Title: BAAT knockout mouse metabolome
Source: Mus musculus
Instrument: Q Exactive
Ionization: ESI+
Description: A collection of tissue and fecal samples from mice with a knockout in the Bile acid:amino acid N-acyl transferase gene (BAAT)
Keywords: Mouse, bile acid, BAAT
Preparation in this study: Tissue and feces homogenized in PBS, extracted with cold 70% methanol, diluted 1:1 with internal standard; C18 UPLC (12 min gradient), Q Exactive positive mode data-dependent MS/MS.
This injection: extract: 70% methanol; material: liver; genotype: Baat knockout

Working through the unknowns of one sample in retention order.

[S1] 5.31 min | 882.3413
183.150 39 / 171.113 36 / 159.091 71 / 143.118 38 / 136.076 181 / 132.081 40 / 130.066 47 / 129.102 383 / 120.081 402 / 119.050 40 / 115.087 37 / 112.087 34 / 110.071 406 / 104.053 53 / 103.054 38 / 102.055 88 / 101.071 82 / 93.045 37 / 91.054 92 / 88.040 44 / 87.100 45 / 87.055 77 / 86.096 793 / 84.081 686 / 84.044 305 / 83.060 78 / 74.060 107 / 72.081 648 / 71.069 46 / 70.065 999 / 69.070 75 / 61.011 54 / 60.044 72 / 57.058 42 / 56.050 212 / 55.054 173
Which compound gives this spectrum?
Fragments with one fitting formula: 159.091 C10H11N2+, 110.071 C5H8N3+, 102.055 C4H8NO2+, 101.071 C4H9N2O+, 91.054 C7H7+, 87.055 C3H7N2O+, 86.096 C5H12N+, 84.081 C5H10N+, 84.044 C4H6NO+, 83.060 C4H7N2+, 74.060 C3H8NO+, 72.081 C4H10N+, 70.065 C4H8N+, 69.070 C5H9+, 60.044 C2H6NO+, 56.050 C3H6N+, 55.054 C4H7+. Often a marker: 110.071 (histidine immonium), 86.096 (leucine or isoleucine immonium), 84.081 (lysine or pipecolate immonium); isomers are possible.

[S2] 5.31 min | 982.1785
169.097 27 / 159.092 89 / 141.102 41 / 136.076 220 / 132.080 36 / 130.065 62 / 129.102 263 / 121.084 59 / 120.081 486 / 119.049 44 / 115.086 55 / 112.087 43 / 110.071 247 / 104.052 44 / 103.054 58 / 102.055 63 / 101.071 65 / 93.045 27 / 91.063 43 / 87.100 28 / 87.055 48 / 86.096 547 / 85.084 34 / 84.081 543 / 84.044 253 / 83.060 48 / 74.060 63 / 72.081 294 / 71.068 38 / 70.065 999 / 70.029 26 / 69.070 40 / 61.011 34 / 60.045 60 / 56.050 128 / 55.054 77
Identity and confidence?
Fragments with one fitting formula: 159.092 C10H11N2+, 130.065 C9H8N+, 115.086 C5H11N2O+, 110.071 C5H8N3+, 103.054 C8H7+, 102.055 C4H8NO2+, 101.071 C4H9N2O+, 86.096 C5H12N+, 84.081 C5H10N+, 84.044 C4H6NO+, 74.060 C3H8NO+, 72.081 C4H10N+, 70.065 C4H8N+, 60.045 C2H6NO+, 56.050 C3H6N+, 55.054 C4H7+. Often a marker: 110.071 (histidine immonium), 86.096 (leucine or isoleucine immonium), 84.081 (lysine or pipecolate immonium); isomers are possible.

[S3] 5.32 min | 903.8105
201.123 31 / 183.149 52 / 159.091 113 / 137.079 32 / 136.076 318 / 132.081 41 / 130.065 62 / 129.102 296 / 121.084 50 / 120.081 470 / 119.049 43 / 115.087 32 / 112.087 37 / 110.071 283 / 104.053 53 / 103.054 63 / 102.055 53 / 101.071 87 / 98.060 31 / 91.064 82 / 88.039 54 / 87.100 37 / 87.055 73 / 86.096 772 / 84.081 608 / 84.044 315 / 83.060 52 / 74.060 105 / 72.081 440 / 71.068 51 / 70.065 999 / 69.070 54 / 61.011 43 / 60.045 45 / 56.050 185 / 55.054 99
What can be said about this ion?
Fragments with one fitting formula: 159.091 C10H11N2+, 130.065 C9H8N+, 110.071 C5H8N3+, 103.054 C8H7+, 102.055 C4H8NO2+, 101.071 C4H9N2O+, 88.039 C3H6NO2+, 87.055 C3H7N2O+, 86.096 C5H12N+, 84.081 C5H10N+, 84.044 C4H6NO+, 83.060 C4H7N2+, 74.060 C3H8NO+, 72.081 C4H10N+, 70.065 C4H8N+, 69.070 C5H9+, 56.050 C3H6N+, 55.054 C4H7+. Often a marker: 110.071 (histidine immonium), 86.096 (leucine or isoleucine immonium), 84.081 (lysine or pipecolate immonium); isomers are possible.

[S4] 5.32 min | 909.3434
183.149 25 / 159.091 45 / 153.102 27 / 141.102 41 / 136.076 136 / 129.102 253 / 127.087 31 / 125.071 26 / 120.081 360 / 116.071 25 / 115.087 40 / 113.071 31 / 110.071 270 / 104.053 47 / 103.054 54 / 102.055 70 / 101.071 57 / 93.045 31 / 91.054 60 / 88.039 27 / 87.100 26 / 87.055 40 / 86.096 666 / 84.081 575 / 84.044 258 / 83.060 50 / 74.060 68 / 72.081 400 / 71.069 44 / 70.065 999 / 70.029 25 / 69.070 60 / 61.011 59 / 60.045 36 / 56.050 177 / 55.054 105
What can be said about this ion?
Fragments with one fitting formula: 110.071 C5H8N3+, 103.054 C8H7+, 102.055 C4H8NO2+, 101.071 C4H9N2O+, 91.054 C7H7+, 86.096 C5H12N+, 84.081 C5H10N+, 84.044 C4H6NO+, 74.060 C3H8NO+, 72.081 C4H10N+, 70.065 C4H8N+, 69.070 C5H9+, 56.050 C3H6N+, 55.054 C4H7+. Often a marker: 110.071 (histidine immonium), 86.096 (leucine or isoleucine immonium), 84.081 (lysine or pipecolate immonium); isomers are possible.

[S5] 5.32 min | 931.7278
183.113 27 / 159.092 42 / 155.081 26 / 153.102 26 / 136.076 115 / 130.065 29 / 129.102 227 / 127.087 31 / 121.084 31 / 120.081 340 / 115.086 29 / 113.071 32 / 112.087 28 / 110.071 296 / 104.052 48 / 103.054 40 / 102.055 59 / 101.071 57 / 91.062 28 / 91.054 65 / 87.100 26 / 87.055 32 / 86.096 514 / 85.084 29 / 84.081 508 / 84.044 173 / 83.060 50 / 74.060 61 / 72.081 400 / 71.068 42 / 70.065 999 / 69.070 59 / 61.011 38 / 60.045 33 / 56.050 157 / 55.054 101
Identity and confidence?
Fragments with one fitting formula: 110.071 C5H8N3+, 102.055 C4H8NO2+, 101.071 C4H9N2O+, 91.054 C7H7+, 86.096 C5H12N+, 84.081 C5H10N+, 84.044 C4H6NO+, 74.060 C3H8NO+, 72.081 C4H10N+, 70.065 C4H8N+, 69.070 C5H9+, 56.050 C3H6N+, 55.054 C4H7+. Often a marker: 110.071 (histidine immonium), 86.096 (leucine or isoleucine immonium), 84.081 (lysine or pipecolate immonium); isomers are possible.

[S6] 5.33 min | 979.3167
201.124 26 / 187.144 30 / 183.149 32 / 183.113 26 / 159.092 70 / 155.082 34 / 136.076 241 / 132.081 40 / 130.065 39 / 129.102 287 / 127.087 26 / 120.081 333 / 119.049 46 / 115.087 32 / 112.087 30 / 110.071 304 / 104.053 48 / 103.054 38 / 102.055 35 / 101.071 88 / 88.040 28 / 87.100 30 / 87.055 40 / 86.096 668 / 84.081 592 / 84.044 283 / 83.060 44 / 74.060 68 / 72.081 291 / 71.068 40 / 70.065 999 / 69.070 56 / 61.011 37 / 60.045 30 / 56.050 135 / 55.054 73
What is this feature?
Fragments with one fitting formula: 159.092 C10H11N2+, 110.071 C5H8N3+, 101.071 C4H9N2O+, 86.096 C5H12N+, 84.081 C5H10N+, 84.044 C4H6NO+, 74.060 C3H8NO+, 72.081 C4H10N+, 70.065 C4H8N+, 69.070 C5H9+, 56.050 C3H6N+, 55.054 C4H7+. Often a marker: 110.071 (histidine immonium), 86.096 (leucine or isoleucine immonium), 84.081 (lysine or pipecolate immonium); isomers are possible.

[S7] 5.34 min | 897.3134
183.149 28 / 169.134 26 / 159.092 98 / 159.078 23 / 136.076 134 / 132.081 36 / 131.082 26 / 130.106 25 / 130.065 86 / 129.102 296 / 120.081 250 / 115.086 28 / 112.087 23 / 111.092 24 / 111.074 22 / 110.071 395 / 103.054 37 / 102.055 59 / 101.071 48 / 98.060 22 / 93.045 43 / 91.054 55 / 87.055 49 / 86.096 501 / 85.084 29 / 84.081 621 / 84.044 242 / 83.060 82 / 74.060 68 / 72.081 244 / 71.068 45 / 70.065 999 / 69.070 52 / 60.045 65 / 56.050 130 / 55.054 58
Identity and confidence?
Best ion formula, uncertain: C40H53N2O21+. This ion alone may not settle the call.
Fragment ions: m/z 55.054 C4H7+; m/z 56.050 C3H6N+; m/z 60.045 C2H6NO+; m/z 69.070 C5H9+; m/z 70.065 C4H8N+; m/z 72.081 C4H10N+; m/z 74.060 C3H8NO+; m/z 83.060 C4H7N2+; m/z 84.044 C4H6NO+; m/z 84.081 C5H10N+; m/z 86.096 C5H12N+; m/z 87.055 C3H7N2O+; m/z 91.054 C7H7+; m/z 93.045 C5H5N2+; m/z 101.071 C4H9N2O+; m/z 102.055 C4H8NO2+; m/z 130.065 C9H8N+; m/z 159.092 C10H11N2+

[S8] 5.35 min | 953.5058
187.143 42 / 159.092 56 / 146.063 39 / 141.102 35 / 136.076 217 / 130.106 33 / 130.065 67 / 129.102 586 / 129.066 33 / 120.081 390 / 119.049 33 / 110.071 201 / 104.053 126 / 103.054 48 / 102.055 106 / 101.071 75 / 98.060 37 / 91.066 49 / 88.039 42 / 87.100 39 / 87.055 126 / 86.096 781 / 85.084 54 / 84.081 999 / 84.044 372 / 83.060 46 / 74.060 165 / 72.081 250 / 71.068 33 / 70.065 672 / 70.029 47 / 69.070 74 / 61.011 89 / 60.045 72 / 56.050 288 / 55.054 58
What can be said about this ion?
Fragments with one fitting formula: 159.092 C10H11N2+, 130.065 C9H8N+, 110.071 C5H8N3+, 102.055 C4H8NO2+, 101.071 C4H9N2O+, 87.055 C3H7N2O+, 86.096 C5H12N+, 84.081 C5H10N+, 84.044 C4H6NO+, 74.060 C3H8NO+, 72.081 C4H10N+, 70.065 C4H8N+, 69.070 C5H9+, 60.045 C2H6NO+, 56.050 C3H6N+, 55.054 C4H7+. Often a marker: 110.071 (histidine immonium), 86.096 (leucine or isoleucine immonium), 84.081 (lysine or pipecolate immonium); isomers are possible.

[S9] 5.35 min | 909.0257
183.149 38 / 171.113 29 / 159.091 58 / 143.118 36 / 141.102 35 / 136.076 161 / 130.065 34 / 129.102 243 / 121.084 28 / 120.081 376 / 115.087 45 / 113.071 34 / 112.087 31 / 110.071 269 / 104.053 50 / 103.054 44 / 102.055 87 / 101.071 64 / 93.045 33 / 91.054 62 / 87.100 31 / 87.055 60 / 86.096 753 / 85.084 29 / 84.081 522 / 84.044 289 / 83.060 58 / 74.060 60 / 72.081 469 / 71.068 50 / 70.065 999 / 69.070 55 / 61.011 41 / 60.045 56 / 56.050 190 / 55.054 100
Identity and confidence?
Fragments with one fitting formula: 159.091 C10H11N2+, 110.071 C5H8N3+, 102.055 C4H8NO2+, 101.071 C4H9N2O+, 91.054 C7H7+, 87.055 C3H7N2O+, 86.096 C5H12N+, 84.081 C5H10N+, 84.044 C4H6NO+, 83.060 C4H7N2+, 74.060 C3H8NO+, 72.081 C4H10N+, 70.065 C4H8N+, 69.070 C5H9+, 60.045 C2H6NO+, 56.050 C3H6N+, 55.054 C4H7+. Often a marker: 110.071 (histidine immonium), 86.096 (leucine or isoleucine immonium), 84.081 (lysine or pipecolate immonium); isomers are possible.

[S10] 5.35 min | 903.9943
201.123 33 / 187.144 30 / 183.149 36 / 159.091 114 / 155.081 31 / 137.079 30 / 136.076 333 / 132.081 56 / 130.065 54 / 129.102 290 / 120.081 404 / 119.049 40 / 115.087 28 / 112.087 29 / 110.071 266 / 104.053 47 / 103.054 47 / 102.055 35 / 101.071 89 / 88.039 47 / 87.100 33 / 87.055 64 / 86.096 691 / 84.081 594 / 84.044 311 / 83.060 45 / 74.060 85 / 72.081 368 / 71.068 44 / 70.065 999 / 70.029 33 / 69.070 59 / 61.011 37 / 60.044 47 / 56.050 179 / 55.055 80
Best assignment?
Fragments with one fitting formula: 159.091 C10H11N2+, 132.081 C9H10N+, 130.065 C9H8N+, 110.071 C5H8N3+, 101.071 C4H9N2O+, 87.055 C3H7N2O+, 86.096 C5H12N+, 84.081 C5H10N+, 84.044 C4H6NO+, 74.060 C3H8NO+, 72.081 C4H10N+, 70.065 C4H8N+, 69.070 C5H9+, 56.050 C3H6N+, 55.055 C4H7+. Often a marker: 110.071 (histidine immonium), 86.096 (leucine or isoleucine immonium), 84.081 (lysine or pipecolate immonium); isomers are possible.

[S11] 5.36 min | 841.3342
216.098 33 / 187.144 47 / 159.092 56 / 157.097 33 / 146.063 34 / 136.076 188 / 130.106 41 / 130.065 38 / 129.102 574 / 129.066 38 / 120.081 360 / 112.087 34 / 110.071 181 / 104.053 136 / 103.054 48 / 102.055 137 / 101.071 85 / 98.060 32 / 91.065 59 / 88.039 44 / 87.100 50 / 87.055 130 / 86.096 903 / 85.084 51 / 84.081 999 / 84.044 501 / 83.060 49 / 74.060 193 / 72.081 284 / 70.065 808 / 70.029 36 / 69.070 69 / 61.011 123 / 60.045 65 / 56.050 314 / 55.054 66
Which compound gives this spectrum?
Fragments with one fitting formula: 159.092 C10H11N2+, 110.071 C5H8N3+, 102.055 C4H8NO2+, 101.071 C4H9N2O+, 87.055 C3H7N2O+, 86.096 C5H12N+, 84.081 C5H10N+, 84.044 C4H6NO+, 74.060 C3H8NO+, 72.081 C4H10N+, 70.065 C4H8N+, 69.070 C5H9+, 60.045 C2H6NO+, 56.050 C3H6N+, 55.054 C4H7+. Often a marker: 110.071 (histidine immonium), 86.096 (leucine or isoleucine immonium), 84.081 (lysine or pipecolate immonium); isomers are possible.

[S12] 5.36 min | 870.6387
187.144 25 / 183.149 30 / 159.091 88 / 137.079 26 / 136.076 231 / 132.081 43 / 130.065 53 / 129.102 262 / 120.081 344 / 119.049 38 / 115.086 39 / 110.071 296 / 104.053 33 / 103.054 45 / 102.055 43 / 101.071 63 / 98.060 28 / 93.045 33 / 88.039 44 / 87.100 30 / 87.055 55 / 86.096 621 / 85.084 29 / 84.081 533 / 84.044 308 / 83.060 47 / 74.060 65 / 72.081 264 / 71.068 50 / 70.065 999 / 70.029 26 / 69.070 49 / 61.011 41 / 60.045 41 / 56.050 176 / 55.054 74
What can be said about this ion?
Fragments with one fitting formula: 159.091 C10H11N2+, 130.065 C9H8N+, 110.071 C5H8N3+, 101.071 C4H9N2O+, 87.055 C3H7N2O+, 86.096 C5H12N+, 84.081 C5H10N+, 84.044 C4H6NO+, 74.060 C3H8NO+, 72.081 C4H10N+, 70.065 C4H8N+, 56.050 C3H6N+, 55.054 C4H7+. Often a marker: 110.071 (histidine immonium), 86.096 (leucine or isoleucine immonium), 84.081 (lysine or pipecolate immonium); isomers are possible.

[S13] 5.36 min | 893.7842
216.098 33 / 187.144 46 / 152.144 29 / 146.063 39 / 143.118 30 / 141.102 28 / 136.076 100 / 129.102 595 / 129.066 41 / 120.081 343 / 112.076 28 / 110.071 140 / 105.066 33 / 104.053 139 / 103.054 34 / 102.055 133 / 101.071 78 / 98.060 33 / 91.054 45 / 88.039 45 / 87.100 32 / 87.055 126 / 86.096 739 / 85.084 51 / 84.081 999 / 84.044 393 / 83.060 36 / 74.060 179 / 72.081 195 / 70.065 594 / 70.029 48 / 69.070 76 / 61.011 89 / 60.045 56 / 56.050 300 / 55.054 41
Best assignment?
Fragments with one fitting formula: 110.071 C5H8N3+, 102.055 C4H8NO2+, 101.071 C4H9N2O+, 87.055 C3H7N2O+, 86.096 C5H12N+, 84.081 C5H10N+, 84.044 C4H6NO+, 74.060 C3H8NO+, 72.081 C4H10N+, 70.065 C4H8N+, 69.070 C5H9+, 60.045 C2H6NO+, 56.050 C3H6N+. Often a marker: 86.096 (leucine or isoleucine immonium), 84.081 (lysine or pipecolate immonium), 84.044 (glutamate or glutamine fragment); isomers are possible.

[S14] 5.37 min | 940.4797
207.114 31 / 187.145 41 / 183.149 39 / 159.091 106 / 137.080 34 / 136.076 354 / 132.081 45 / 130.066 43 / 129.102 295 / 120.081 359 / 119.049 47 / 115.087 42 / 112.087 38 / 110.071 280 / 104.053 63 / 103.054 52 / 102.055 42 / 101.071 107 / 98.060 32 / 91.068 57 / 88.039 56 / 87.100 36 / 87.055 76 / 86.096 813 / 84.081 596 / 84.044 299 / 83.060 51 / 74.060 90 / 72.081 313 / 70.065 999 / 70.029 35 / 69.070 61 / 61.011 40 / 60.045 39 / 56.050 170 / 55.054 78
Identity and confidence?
Fragments with one fitting formula: 159.091 C10H11N2+, 110.071 C5H8N3+, 103.054 C8H7+, 101.071 C4H9N2O+, 88.039 C3H6NO2+, 87.055 C3H7N2O+, 86.096 C5H12N+, 84.081 C5H10N+, 84.044 C4H6NO+, 83.060 C4H7N2+, 74.060 C3H8NO+, 72.081 C4H10N+, 70.065 C4H8N+, 69.070 C5H9+, 56.050 C3H6N+, 55.054 C4H7+. Often a marker: 110.071 (histidine immonium), 86.096 (leucine or isoleucine immonium), 84.081 (lysine or pipecolate immonium); isomers are possible.

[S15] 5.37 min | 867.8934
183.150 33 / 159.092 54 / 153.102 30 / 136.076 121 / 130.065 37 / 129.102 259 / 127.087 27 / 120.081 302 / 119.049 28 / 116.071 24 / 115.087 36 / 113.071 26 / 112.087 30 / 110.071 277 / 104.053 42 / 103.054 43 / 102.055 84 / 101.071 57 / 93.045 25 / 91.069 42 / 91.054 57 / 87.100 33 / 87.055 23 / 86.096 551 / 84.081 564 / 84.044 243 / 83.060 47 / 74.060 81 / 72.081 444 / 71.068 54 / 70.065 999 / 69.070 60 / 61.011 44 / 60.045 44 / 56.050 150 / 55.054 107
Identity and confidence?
Fragments with one fitting formula: 159.092 C10H11N2+, 110.071 C5H8N3+, 102.055 C4H8NO2+, 101.071 C4H9N2O+, 91.054 C7H7+, 86.096 C5H12N+, 84.081 C5H10N+, 84.044 C4H6NO+, 74.060 C3H8NO+, 72.081 C4H10N+, 70.065 C4H8N+, 69.070 C5H9+, 56.050 C3H6N+, 55.054 C4H7+. Often a marker: 110.071 (histidine immonium), 86.096 (leucine or isoleucine immonium), 84.081 (lysine or pipecolate immonium); isomers are possible.
